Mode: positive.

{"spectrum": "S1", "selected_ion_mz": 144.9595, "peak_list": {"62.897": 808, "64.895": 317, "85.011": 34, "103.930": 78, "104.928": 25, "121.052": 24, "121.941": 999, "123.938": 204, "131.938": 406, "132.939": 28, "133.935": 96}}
Likely inorganic or metal-containing ion. Estimated probability 0.80. Observed at 12.2 min.

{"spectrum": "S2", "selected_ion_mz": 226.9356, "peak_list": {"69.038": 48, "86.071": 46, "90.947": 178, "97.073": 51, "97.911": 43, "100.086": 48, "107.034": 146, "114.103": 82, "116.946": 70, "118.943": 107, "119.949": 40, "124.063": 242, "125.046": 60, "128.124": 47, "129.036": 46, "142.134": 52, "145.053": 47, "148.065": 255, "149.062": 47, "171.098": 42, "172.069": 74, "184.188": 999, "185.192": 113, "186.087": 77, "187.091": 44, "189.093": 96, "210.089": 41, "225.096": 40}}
Likely inorganic or metal-containing ion. A better scan would help confirm this. Estimated probability 0.78. Observed at 12.2 min.

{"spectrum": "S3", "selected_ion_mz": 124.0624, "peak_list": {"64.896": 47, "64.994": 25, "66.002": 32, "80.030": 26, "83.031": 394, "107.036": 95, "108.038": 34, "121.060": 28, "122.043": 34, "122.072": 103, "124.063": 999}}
Neutral losses: NH3 to 107.036. Formula: undetermined. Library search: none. Observed at 12.2 min.

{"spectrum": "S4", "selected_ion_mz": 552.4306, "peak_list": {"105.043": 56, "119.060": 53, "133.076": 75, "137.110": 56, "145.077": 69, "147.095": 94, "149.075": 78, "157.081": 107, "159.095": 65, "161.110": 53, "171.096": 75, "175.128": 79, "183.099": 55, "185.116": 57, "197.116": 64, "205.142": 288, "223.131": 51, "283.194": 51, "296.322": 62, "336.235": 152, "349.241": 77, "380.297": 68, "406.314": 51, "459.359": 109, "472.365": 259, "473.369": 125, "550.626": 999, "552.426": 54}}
Formula: undetermined. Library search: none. Observed at 11.4 min.

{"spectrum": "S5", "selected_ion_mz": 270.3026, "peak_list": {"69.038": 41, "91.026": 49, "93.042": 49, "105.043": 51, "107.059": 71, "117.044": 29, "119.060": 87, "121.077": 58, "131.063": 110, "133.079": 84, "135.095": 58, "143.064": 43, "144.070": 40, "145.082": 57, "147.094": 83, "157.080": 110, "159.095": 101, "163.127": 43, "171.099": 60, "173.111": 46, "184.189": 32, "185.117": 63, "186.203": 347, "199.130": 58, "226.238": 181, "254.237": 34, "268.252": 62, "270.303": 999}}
Formula: undetermined. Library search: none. Observed at 11.3 min.

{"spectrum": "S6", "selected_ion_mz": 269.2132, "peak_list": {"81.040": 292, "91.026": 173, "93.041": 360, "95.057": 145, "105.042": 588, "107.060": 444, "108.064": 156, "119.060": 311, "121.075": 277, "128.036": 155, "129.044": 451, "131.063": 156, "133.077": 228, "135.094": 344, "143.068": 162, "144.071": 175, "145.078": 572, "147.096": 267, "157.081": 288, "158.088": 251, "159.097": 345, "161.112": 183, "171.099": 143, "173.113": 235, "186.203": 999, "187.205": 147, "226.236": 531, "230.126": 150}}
Formula: undetermined. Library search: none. Observed at 11.3 min.

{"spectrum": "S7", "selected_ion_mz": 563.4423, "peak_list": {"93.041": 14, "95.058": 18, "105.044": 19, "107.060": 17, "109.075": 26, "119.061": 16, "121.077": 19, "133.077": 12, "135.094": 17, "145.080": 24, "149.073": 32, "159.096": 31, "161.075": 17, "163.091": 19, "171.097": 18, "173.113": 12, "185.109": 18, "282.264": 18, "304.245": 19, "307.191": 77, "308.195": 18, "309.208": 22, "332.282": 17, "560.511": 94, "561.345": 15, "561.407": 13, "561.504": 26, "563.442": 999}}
Small ions: 119.061 C7H7N2+, 107.060 C6H7N2+. Formula: undetermined. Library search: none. Observed at 11.6 min.

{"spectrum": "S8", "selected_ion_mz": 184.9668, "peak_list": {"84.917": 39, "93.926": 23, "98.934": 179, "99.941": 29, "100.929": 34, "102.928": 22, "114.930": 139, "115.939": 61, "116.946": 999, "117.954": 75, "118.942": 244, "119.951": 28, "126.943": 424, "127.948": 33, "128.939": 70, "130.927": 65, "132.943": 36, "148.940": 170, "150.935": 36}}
Likely inorganic or metal-containing ion. Estimated probability 0.80. Observed at 12.3 min.

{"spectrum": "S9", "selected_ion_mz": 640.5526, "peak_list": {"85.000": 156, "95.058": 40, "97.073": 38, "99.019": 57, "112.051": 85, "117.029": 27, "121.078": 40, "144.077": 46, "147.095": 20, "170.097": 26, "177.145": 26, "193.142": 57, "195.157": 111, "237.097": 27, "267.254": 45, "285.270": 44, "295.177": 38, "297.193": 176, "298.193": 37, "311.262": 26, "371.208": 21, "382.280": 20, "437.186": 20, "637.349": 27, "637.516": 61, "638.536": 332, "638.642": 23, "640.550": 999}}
Small ions: 144.077 C5H10N3O2+, 99.019 C3H3N2O2+. Formula: undetermined. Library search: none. Observed at 11.6 min.

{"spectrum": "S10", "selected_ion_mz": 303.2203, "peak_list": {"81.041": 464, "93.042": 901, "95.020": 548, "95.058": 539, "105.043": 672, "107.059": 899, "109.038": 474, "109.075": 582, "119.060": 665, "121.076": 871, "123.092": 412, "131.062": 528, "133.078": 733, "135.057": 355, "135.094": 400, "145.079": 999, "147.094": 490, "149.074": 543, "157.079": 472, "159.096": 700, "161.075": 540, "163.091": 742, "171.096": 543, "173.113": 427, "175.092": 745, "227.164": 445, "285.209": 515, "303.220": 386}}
Neutral losses: H2O to 285.209. Small ions: 123.092 C7H11N2+. Formula: undetermined. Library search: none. Observed at 12.5 min.

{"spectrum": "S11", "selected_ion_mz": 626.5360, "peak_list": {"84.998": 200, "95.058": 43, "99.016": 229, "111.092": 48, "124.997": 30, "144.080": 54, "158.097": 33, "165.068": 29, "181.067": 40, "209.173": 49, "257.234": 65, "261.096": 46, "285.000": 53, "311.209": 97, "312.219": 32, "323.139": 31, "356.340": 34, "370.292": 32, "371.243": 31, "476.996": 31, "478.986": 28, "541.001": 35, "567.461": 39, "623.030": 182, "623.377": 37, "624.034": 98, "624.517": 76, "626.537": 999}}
Neutral losses: C3H9N to 567.461. Small ions: 158.097 C11H12N+, 111.092 C6H11N2+. Formula: undetermined. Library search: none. Observed at 11.6 min.

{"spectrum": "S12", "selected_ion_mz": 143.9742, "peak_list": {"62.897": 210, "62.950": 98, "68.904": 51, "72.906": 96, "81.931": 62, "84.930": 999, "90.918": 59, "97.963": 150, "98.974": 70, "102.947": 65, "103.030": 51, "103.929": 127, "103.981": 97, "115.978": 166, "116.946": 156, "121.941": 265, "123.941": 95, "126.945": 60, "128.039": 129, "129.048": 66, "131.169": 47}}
Likely inorganic or metal-containing ion. Estimated probability 0.80. Observed at 12.4 min.

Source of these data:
Source: Sarcophyton glaucum
Acquired on: maXis
Preparation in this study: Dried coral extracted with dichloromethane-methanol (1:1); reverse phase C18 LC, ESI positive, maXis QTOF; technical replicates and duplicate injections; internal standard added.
Sample metadata: latitude and longitude as deposited: 7.08 N, 134.26 E; method: C18 reverse phase, ESI positive, maXis; setting: Turtle Cove; material: soft coral crude extract; extract: dichloromethane-methanol (1:1); strain: S. glaucum clade D
Title: Sarcophyton coral samples from Palau
